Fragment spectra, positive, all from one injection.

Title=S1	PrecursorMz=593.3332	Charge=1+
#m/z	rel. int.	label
136.1121	19.4	C9H14N+
168.0655	5.1	C8H10NO3+
180.1020	100.0	C10H14NO2+
181.1054	9.5
259.1803	13.7	C16H23N2O+
299.1748	15.8	C18H23N2O2+
300.1809	8.4	C15H26NO5+
301.1543	15.0	C17H21N2O3+
303.1701	5.0	C17H23N2O3+
347.1606	20.8	C18H23N2O5+
348.1644	4.5
ID: [M+H]+ of C33H44N4O6; best candidate, uncertain: Urobilinogen, CCC1=C(C)C(Cc2[nH]c(Cc3[nH]c(CC4NC(=O)C(C)=C4CC)c(C)c3CCC(=O)O)c(CCC(=O)O)c2C)NC1=O. Class: Tetrapyrroles and derivatives. RT = 4.4 min.
Structure candidates for C33H44N4O6 [M+H]+, most likely first: Urobilinogen, CCC1=C(C)C(Cc2[nH]c(Cc3[nH]c(CC4NC(=O)C(C)=C4CC)c(C)c3CCC(=O)O)c(CCC(=O)O)c2C)NC1=O, p=0.61 | CCC1=C(C)C(Cc2[nH]c(Cc3[nH]c(CC4NC(=O)C(CC)=C4C)c(C)c3CCC(=O)O)c(CCC(=O)O)c2C)NC1=O, p=0.08 | something else, p=0.31

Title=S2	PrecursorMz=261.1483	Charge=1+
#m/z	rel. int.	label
81.0702	7.7	C6H9+
95.0492	6.4	C6H7O+
95.0856	11.9	C7H11+
99.0441	7.6	C5H7O2+
109.1014	8.3	C8H13+
119.0856	11.8	C9H11+
121.0649	6.0	C8H9O+
123.0805	8.4	C8H11O+
147.0806	12.1	C10H11O+
173.1325	7.7	C13H17+
177.0857	7.3
183.1164	6.4	C14H15+
201.1275	35.8	C14H17O+
215.1435	14.1	C15H19O+
216.1272	9.0
225.1323	36.2
243.1383	20.1	C16H19O2+
261.1486	100.0	precursor
ID: Likely formula C16H20O3 ([M+H]+, ion C16H21O3+). RT = 4.7 min

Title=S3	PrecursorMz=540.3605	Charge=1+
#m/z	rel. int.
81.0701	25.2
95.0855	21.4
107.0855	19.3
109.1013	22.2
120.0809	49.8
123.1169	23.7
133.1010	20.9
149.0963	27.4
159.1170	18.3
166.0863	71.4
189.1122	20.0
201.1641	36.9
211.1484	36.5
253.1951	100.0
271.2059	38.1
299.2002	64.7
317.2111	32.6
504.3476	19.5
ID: By mass alone: 159.1170 C12H15+, 133.1010 C10H13+, 123.1169 C9H15+, 120.0809 C8H10N+, 109.1013 C8H13+, 107.0855 C8H11+, 95.0855 C7H11+, 81.0701 C6H9+. No confident formula. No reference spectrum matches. RT = 4.7 min

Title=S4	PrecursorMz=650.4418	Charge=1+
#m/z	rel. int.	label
189.1274	15.3	C13H17O+
253.1948	11.0	C19H25+
271.2052	40.4	C19H27O+
272.2083	6.9
299.2001	18.1	C20H27O2+
317.2108	4.2	C20H29O3+
334.2374	100.0	C20H32NO3+
335.2408	20.8
ID: Ion formula probably C40H60NO6+. This ion alone may not settle the call. RT = 4.6 min

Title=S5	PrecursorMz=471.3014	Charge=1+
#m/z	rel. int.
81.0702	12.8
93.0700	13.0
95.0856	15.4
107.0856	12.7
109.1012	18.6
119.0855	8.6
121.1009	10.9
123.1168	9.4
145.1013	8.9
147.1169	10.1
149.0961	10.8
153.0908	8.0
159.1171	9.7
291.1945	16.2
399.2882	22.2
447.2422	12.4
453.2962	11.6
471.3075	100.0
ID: By mass alone: 159.1171 C12H15+, 147.1169 C11H15+, 145.1013 C11H13+, 123.1168 C9H15+, 121.1009 C9H13+, 119.0855 C9H11+, 109.1012 C8H13+, 107.0856 C8H11+, 95.0856 C7H11+, 93.0700 C7H9+, 81.0702 C6H9+. No confident formula. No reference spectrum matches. RT = 4.6 min

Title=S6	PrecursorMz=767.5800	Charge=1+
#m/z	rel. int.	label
81.0701	31.0	C6H9+
95.0855	7.5	C7H11+
107.0856	6.0	C8H11+
121.1012	6.9	C9H13+
135.1168	18.5	C10H15+
147.1169	8.7	C11H15+
149.1325	7.9	C11H17+
161.1326	23.9	C12H17+
175.1481	10.5	C13H19+
189.1638	6.7	C14H21+
195.1380	5.7	C12H19O2+
201.1637	5.6	C15H21+
215.1795	6.7	C16H23+
221.1537	11.8	C14H21O2+
275.2001	7.1	C18H27O2+
339.2680	6.4	C24H35O+
357.2791	100.0	C24H37O2+
358.2825	22.3
ID: [M+H]+ of C48H78O7; a weak lead is CC(CCC(=O)OC1CCC2(C)C(CCC3C2CC(O)C2(C)C(C(C)CCC(=O)O)CCC32)C1)C1CCC2C3CCC4CC(O)CCC4(C)C3CC(O)C12C or something close to it. Class: Steroids and steroid derivatives. RT = 4.5 min

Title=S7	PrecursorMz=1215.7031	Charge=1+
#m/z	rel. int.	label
148.0732	19.3	C7H11NNaO+
202.0838	85.4
203.0871	5.8
315.1672	100.0
316.1708	11.5
327.1674	21.9
619.3464	12.9
ID: Ion formula probably C66H96N8NaO12+. Class: Tetrapyrroles and derivatives. RT = 4.5 min.
Structure candidates for C33H48N4O6 [2M+Na]+, most likely first: Stercobilinogen, CCC1C(=O)NC(Cc2[nH]c(Cc3[nH]c(CC4NC(=O)C(C)C4CC)c(C)c3CCC(=O)O)c(CCC(=O)O)c2C)C1C, p=0.30 | something else, p=0.70

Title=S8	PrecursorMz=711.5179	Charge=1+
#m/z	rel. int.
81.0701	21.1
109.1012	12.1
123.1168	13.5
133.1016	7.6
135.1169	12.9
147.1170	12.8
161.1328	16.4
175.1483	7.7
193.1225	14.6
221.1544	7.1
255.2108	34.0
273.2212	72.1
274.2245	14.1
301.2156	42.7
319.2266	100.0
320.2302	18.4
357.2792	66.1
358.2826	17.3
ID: By mass alone: 161.1328 C12H17+, 147.1170 C11H15+, 135.1169 C10H15+, 133.1016 C10H13+, 123.1168 C9H15+, 109.1012 C8H13+, 81.0701 C6H9+. No confident formula. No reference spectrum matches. RT = 4.4 min

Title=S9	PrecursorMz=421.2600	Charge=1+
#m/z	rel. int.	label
81.0700	14.4	C6H9+
93.0699	15.4	C7H9+
95.0856	67.5	C7H11+
107.0856	15.4	C8H11+
109.1015	14.0	C8H13+
121.1015	15.1	C9H13+
135.0805	13.9	C9H11O+
159.1170	14.8	C12H15+
199.1479	15.9	C15H19+
201.1635	16.7	C15H21+
223.1319	15.8	C13H19O3+
321.2208	19.4	C23H29O+
339.2321	100.0	C23H31O2+
340.2357	32.5
357.2425	61.5	C23H33O3+
358.2453	17.0
375.2536	15.1	C23H35O4+
421.2614	18.5	precursor
ID: Likely formula C24H36O6 ([M+H]+, ion C24H37O6+). Class: Steroids and steroid derivatives. RT = 4.4 min

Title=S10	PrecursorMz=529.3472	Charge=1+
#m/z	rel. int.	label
59.0496	4.0	C3H7O+
95.0857	2.5	C7H11+
105.0334	10.0	C7H5O+
107.0491	2.2	C7H7O+
107.0854	3.8	C8H11+
109.1013	4.3	C8H13+
119.0855	2.5	C9H11+
121.1015	4.1	C9H13+
149.0966	4.3	C10H13O+
180.1018	4.2
345.2401	2.1	C20H34NaO3+
355.1906	11.0	C20H28NaO4+
361.2362	2.3
377.2303	4.9
493.3304	3.8
511.3383	13.9	C30H48NaO5+
512.3413	2.4
529.3487	100.0	precursor
ID: Likely formula C30H50O6 ([M+Na]+, ion C30H50NaO6+). This scan alone may not settle the call. RT = 4.6 min

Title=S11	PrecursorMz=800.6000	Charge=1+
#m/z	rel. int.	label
81.0699	8.3	C6H9+
95.0860	5.3	C7H11+
135.1165	5.5	C10H15+
137.0597	4.8	C8H9O2+
147.1174	5.9	C11H15+
161.1324	8.2	C12H17+
175.1485	5.0	C13H19+
180.1023	22.2	C10H14NO2+
337.2525	4.7	C24H33O+
355.2629	42.7	C24H35O2+
357.2793	100.0	C24H37O2+
358.2802	25.4
373.2755	20.6	C24H37O3+
375.2868	5.2
392.3172	4.8	C24H42NO3+
410.3256	27.9	C24H44NO4+
411.3322	4.9
496.2134	4.7
ID: Ion formula probably C48H82NO8+. Class: Steroids and steroid derivatives. This scan alone may not settle the call. RT = 4.7 min

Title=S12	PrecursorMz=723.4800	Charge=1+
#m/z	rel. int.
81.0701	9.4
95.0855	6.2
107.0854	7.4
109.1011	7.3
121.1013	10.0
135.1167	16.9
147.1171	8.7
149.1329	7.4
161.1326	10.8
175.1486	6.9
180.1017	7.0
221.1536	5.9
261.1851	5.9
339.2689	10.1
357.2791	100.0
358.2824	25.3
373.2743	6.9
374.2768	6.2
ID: By mass alone: 161.1326 C12H17+, 149.1329 C11H17+, 147.1171 C11H15+, 135.1167 C10H15+, 121.1013 C9H13+, 109.1011 C8H13+, 107.0854 C8H11+, 95.0855 C7H11+, 81.0701 C6H9+. No confident formula. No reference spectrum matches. RT = 4.6 min

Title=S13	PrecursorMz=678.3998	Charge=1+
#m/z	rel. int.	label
109.1013	4.4	C8H13+
203.1066	18.8	C13H15O2+
285.1844	57.2	C19H25O2+
286.1877	10.8
331.1895	4.5	C20H27O4+
348.2170	100.0	C20H30NO4+
349.2207	20.5
ID: Ion formula probably C40H56NO8+. This ion alone may not settle the call. RT = 4.6 min

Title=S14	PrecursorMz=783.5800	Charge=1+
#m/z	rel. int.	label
81.0700	14.0	C6H9+
105.0699	14.1	C8H9+
107.0855	11.0	C8H11+
133.1011	14.6	C10H13+
135.1169	14.9	C10H15+
147.1169	13.7	C11H15+
159.1169	37.5	C12H15+
160.1203	11.6
161.1328	15.5	C12H17+
337.2524	11.8	C24H33O+
355.2635	82.9	C24H35O2+
356.2666	68.0
357.2782	67.4	C24H37O2+
373.2739	100.0	C24H37O3+
374.2774	83.5
375.2816	12.6
391.2844	57.4	C24H39O4+
392.2877	48.9
ID: Ion formula probably C48H79O8+. This scan alone may not settle the call. RT = 4.6 min.
Structure candidates for C48H78O8 [M+H]+, most likely first: CC(CCC(=O)O)C1CCC2C3C(O)CC4CC(OC(=O)CCC(C)C5CCC6C7C(O)CC8CC(O)CCC8(C)C7CC(O)C56C)CCC4(C)C3CCC12C, p=0.24 | CC(CCC(=O)OC1CCC2(C)C(C1)CC(O)C1C2CC(O)C2(C)C(C(C)CCC(=O)O)CCC12)C1CCC2C3CCC4CC(O)CCC4(C)C3CC(O)C12C, p=0.06 | CC(CCC(=O)OC1CCC2(C)C(C1)CC(O)C1C2CC(O)C2(C)C(C(C)CCC(=O)O)CCC12)C1CCC2C3C(O)CC4CC(O)CCC4(C)C3CCC12C, p=0.05 | something else, p=0.65

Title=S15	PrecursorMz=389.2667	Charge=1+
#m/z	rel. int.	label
81.0701	19.7	C6H9+
95.0856	26.8	C7H11+
97.0648	58.4	C6H9O+
109.0649	49.7	C7H9O+
121.1012	20.2	C9H13+
133.1012	24.2	C10H13+
135.1168	19.4	C10H15+
147.1168	22.1	C11H15+
159.1169	17.2	C12H15+
173.1325	22.3	C13H17+
175.1118	25.3	C12H15O+
177.1275	22.1	C12H17O+
335.2367	41.0	C24H31O+
353.2477	79.8	C24H33O2+
354.2510	22.9
371.2581	65.5	C24H35O3+
372.2617	20.0
389.2688	100.0	precursor
ID: Ion formula probably C24H37O4+. Class: Steroids and steroid derivatives. This scan alone may not settle the call. RT = 4.5 min.
Structure candidates for C24H36O4 [M+H]+, most likely first: 3beta-Hydroxy-7-oxochol-5-en-24-oic Acid, CC(CCC(=O)O)C1CCC2C3C(=O)C=C4CC(O)CCC4(C)C3CCC12C, p=0.18 | 3beta-Hydroxy-11-oxo-5beta-chol-8-en-24-oic Acid, CC(CCC(=O)O)C1CCC2C3=C(C(=O)CC21C)C1(C)CCC(O)CC1CC3, p=0.06 | 3,6-Diketocholanic acid, CC(CCC(=O)O)C1CCC2C3CC(=O)C4CC(=O)CCC4(C)C3CCC12C, p=0.04 | CC(CCC(=O)O)C1CCC2C3C(=O)CC4CCCCC4(C)C3C(=O)CC12C, p=0.03 | something else, p=0.69

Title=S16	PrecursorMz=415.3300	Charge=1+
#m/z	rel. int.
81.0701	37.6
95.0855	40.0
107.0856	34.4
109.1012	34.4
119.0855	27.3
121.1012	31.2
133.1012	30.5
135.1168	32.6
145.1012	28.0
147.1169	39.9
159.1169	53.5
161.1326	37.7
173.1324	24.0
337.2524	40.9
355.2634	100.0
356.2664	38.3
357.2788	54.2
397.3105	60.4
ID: By mass alone: 173.1324 C13H17+, 161.1326 C12H17+, 159.1169 C12H15+, 147.1169 C11H15+, 145.1012 C11H13+, 135.1168 C10H15+, 133.1012 C10H13+, 121.1012 C9H13+, 119.0855 C9H11+, 109.1012 C8H13+, 107.0856 C8H11+, 95.0855 C7H11+, 81.0701 C6H9+. No confident formula. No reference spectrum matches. RT = 4.6 min

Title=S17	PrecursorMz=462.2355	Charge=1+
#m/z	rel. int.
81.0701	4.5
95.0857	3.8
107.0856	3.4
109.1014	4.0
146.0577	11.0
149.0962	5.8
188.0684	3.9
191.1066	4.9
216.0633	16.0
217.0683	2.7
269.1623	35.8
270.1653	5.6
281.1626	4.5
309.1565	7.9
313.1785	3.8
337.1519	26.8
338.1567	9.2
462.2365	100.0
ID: By mass alone: 109.1014 C8H13+, 107.0856 C8H11+, 95.0857 C7H11+, 81.0701 C6H9+. No confident formula. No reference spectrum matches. RT = 4.4 min

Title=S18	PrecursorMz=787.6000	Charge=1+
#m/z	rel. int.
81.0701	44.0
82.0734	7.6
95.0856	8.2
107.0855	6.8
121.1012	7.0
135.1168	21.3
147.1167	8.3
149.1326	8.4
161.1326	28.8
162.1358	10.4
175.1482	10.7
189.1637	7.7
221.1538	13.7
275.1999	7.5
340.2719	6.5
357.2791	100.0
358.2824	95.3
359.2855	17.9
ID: Composition C48H81O8+; not identified further. What was isolated is the M+2 isotope of that ion. RT = 4.5 min

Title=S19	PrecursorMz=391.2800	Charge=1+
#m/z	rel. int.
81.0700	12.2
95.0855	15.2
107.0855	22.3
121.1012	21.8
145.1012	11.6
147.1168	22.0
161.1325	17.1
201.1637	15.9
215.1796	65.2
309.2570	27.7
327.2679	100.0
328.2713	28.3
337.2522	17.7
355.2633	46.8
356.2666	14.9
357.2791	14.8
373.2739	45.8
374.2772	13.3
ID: By mass alone: 161.1325 C12H17+, 147.1168 C11H15+, 145.1012 C11H13+, 121.1012 C9H13+, 107.0855 C8H11+, 95.0855 C7H11+, 81.0700 C6H9+. No confident formula. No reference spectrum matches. RT = 4.4 min

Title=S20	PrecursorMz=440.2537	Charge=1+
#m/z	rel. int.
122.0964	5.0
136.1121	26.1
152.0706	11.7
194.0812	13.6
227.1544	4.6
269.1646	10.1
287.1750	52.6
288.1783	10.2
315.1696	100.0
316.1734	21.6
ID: By mass alone: 136.1121 C9H14N+, 122.0964 C8H12N+. No confident formula. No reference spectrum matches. RT = 4.4 min

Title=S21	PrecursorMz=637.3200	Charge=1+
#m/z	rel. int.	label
69.0339	66.9	C4H5O+
87.0441	6.3	C4H7O2+
155.0703	27.1	C8H11O3+
173.0811	4.8	C8H13O4+
180.1019	31.6	C10H14NO2+
259.1180	5.6
345.1449	100.0	C18H21N2O5+
346.1483	17.8
ID: Ion formula probably C34H45N4O8+. RT = 4.4 min

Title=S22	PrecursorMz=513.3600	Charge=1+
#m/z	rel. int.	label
81.0700	7.9	C6H9+
95.0858	11.1	C7H11+
109.1013	9.7	C8H13+
147.1176	6.5	C11H15+
149.0959	8.3	C10H13O+
175.1127	5.8	C12H15O+
289.1786	4.9	C18H25O3+
345.2438	6.3	C22H33O3+
367.3036	5.3
413.2385	5.0
423.3271	7.2	C29H43O2+
431.2459	8.6
441.3367	5.7	C29H45O3+
445.2317	6.5
449.2583	9.7
463.2363	8.0
473.3297	5.7	C29H45O5+
513.3583	100.0	precursor
ID: Ion formula probably C32H49O5+. RT = 4.7 min

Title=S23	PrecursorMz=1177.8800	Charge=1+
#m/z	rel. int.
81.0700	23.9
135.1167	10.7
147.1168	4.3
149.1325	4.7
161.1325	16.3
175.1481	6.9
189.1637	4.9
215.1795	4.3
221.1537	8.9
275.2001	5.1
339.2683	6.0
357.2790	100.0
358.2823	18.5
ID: By mass alone: 161.1325 C12H17+, 135.1167 C10H15+, 81.0700 C6H9+. No confident formula. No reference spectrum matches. RT = 4.4 min

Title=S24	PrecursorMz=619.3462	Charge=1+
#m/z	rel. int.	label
148.0733	23.1	C7H11NNaO+
202.0838	88.3
203.0871	7.7
315.1672	100.0
316.1708	16.6
327.1676	22.1
619.3467	4.6	precursor
ID: [M+Na]+ of C33H48N4O6, probably Stercobilinogen, CCC1C(=O)NC(Cc2[nH]c(Cc3[nH]c(CC4NC(=O)C(C)C4CC)c(C)c3CCC(=O)O)c(CCC(=O)O)c2C)C1C. RT = 4.5 min.
Structure candidates for C33H48N4O6 [M+Na]+, most likely first: Stercobilinogen, CCC1C(=O)NC(Cc2[nH]c(Cc3[nH]c(CC4NC(=O)C(C)C4CC)c(C)c3CCC(=O)O)c(CCC(=O)O)c2C)C1C, p=0.77 | something else, p=0.23

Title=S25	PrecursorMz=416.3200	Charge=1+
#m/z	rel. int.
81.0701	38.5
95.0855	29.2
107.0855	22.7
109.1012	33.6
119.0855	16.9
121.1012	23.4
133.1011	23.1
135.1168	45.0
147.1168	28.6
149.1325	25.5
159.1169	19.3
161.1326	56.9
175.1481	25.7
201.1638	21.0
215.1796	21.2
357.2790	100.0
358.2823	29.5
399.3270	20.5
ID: By mass alone: 161.1326 C12H17+, 159.1169 C12H15+, 149.1325 C11H17+, 147.1168 C11H15+, 135.1168 C10H15+, 133.1011 C10H13+, 121.1012 C9H13+, 119.0855 C9H11+, 109.1012 C8H13+, 107.0855 C8H11+, 95.0855 C7H11+, 81.0701 C6H9+. No confident formula. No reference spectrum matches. RT = 4.4 min

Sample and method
Organism: Rattus norvegicus
Acquired on: Q Exactive
Study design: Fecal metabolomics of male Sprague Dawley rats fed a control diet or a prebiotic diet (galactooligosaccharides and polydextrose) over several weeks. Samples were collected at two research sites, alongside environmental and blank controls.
Material: feces
Title: ONR RatStudy
Keywords: Sleep Deprivation
MassIVE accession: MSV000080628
